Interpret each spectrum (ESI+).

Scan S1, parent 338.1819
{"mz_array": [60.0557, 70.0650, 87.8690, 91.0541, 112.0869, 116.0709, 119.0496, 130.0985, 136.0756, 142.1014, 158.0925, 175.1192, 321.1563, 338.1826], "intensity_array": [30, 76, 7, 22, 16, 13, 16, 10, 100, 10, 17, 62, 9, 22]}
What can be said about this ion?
[M+H]+ of C15H23N5O4; probably Kyotorphin, N=C(N)NCCCC(NC(=O)C(N)Cc1ccc(O)cc1)C(=O)O or a near isomer. Likely class: Carboxylic acids and derivatives. tR 738 s. CE 50.
Structure candidates for C15H23N5O4 [M+H]+, most likely first: Kyotorphin, N=C(N)NCCCC(NC(=O)C(N)Cc1ccc(O)cc1)C(=O)O 0.82; other 0.18

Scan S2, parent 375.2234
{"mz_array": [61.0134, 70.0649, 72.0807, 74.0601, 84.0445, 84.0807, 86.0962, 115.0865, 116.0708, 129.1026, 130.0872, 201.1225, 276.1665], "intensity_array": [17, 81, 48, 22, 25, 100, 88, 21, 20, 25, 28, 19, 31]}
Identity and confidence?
Tentatively glutamylvalyllysine, CC(C)C(NC(=O)C(N)CCC(=O)O)C(=O)NC(CCCCN)C(=O)O or a related isomer (C16H30N4O6, [M+H]+). Likely class: Polypeptides. A better scan would help confirm this. The spectrum may be mixed. tR 738 s. CE 50.
Structure candidates for C16H30N4O6 [M+H]+, most likely first: glutamylvalyllysine, CC(C)C(NC(=O)C(N)CCC(=O)O)C(=O)NC(CCCCN)C(=O)O 0.54; other 0.46

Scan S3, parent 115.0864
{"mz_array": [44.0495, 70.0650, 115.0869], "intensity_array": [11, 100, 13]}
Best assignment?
Losses from the precursor: CH3NO to 70.0650. Ion C5H11N2O+, likely [M+H]+ of C5H10N2O; structure open. Likely class: Carboxylic acids and derivatives. tR 739 s. CE 50.
Structure candidates for C5H10N2O [M+H]+, most likely first: prolinamide, NC(=O)C1CCCN1 0.30; other 0.70

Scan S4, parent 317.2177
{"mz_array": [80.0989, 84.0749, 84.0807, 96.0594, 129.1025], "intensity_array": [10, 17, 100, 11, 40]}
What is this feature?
Tentative composition C14H29N4O4+. A better scan would help confirm this. tR 741 s. CE 50.

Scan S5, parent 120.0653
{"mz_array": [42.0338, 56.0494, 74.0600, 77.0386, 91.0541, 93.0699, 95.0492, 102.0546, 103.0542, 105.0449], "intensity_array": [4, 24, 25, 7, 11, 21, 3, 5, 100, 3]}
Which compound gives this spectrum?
Losses from the precursor: CH2O2 to 74.0600, CH2O2 + H2O to 56.0494. The ion is C4H10NO3+. tR 739 s. CE 50.

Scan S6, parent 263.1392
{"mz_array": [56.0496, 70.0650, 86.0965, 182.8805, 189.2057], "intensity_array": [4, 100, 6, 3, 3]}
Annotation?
Tentative composition C14H19N2O3+. tR 741 s. CE 50.

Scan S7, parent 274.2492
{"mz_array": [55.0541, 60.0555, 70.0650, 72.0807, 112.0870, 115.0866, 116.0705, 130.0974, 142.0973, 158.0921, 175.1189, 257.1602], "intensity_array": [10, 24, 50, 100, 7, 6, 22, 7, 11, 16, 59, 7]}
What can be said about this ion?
Small ions: 130.0974 C5H12N3O+, 116.0705 C5H10NO2+, 115.0866 C5H11N2O+, 72.0807 C4H10N+, 70.0650 C4H8N+, 55.0541 C4H7+. No confident formula. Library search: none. The spectrum may be mixed. tR 740 s. CE 50.

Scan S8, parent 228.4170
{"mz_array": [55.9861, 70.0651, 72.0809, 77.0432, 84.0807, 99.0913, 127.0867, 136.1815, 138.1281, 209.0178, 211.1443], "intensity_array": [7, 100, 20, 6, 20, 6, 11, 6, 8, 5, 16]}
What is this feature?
No confident formula. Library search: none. The spectrum may be mixed. tR 740 s. CE 50.

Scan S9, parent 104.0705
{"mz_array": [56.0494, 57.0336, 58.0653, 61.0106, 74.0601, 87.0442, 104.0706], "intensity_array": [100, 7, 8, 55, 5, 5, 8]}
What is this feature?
Ion C4H10NO2+, likely [M+H]+ of C4H9NO2; structure open. tR 740 s. CE 50.
Structure candidates for C4H9NO2 [M+H]+, most likely first: (3-aminooxetan-3-yl)methanol, NC1(CO)COC1 0.11; other 0.89

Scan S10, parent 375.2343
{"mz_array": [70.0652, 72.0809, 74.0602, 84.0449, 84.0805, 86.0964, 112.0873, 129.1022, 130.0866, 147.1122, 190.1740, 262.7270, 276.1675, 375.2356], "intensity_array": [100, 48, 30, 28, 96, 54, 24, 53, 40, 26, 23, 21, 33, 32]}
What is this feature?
Ion C15H31N6O5+, likely [M+H]+ of C15H30N6O5; structure open. tR 739 s. CE 50.

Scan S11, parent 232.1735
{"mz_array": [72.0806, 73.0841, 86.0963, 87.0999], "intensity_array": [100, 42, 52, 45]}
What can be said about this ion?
Tentatively ValylIsoleucine, CCC(C)C(NC(=O)C(N)C(C)C)C(=O)O or a related isomer (C11H22N2O3, [M+H]+). Likely class: Carboxylic acids and derivatives. The selected precursor is its M+1 isotope peak. tR 739 s. CE 50.

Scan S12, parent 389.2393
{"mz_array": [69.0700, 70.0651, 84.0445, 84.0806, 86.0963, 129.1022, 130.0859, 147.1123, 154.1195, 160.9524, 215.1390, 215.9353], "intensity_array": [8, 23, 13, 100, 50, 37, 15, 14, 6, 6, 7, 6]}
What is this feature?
Tentatively Lys-Ile-Glu, CCC(C)C(NC(=O)C(N)CCCCN)C(=O)NC(CCC(=O)O)C(=O)O or a related isomer (C17H32N4O6, [M+H]+). Likely class: Polypeptides. tR 741 s. CE 50.
Structure candidates for C17H32N4O6 [M+H]+, most likely first: Lys-Ile-Glu, CCC(C)C(NC(=O)C(N)CCCCN)C(=O)NC(CCC(=O)O)C(=O)O 0.30; Lys-Leu-Glu, CC(C)CC(NC(=O)C(N)CCCCN)C(=O)NC(CCC(=O)O)C(=O)O 0.11; other 0.59

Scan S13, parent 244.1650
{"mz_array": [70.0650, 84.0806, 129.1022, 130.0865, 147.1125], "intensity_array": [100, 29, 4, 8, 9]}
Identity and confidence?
Tentatively Lysylproline, NCCCCC(N)C(=O)N1CCCC1C(=O)O or a related isomer (C11H21N3O3, [M+H]+). Likely class: Carboxylic acids and derivatives. tR 741 s. CE 50.
Structure candidates for C11H21N3O3 [M+H]+, most likely first: Lysylproline, NCCCCC(N)C(=O)N1CCCC1C(=O)O 0.17; prolyllysine, NCCCCC(NC(=O)C1CCCN1)C(=O)O 0.14; other 0.69

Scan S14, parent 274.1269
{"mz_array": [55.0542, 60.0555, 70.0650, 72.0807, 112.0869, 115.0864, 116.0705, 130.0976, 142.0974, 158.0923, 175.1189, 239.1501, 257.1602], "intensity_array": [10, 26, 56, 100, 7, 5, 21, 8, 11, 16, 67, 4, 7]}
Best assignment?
Small ions: 158.0923 C6H12N3O2+, 142.0974 C6H12N3O+, 130.0976 C5H12N3O+, 116.0705 C5H10NO2+, 112.0869 C5H10N3+, 72.0807 C4H10N+, 70.0650 C4H8N+, 55.0542 C4H7+. No confident formula. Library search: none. The spectrum may be mixed. tR 741 s. CE 50.

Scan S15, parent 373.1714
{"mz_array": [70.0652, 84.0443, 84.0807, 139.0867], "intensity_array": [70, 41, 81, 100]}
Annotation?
Tentative composition C15H25N4O7+. A better scan would help confirm this. tR 739 s. CE 50.

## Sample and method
Species: Escherichia coli
MS platform: Thermo Orbitrap Exploris 240
Strain: clinical isolate
Material: culture supernatant
Treatment: untreated growth control
Time: 2 h
Title: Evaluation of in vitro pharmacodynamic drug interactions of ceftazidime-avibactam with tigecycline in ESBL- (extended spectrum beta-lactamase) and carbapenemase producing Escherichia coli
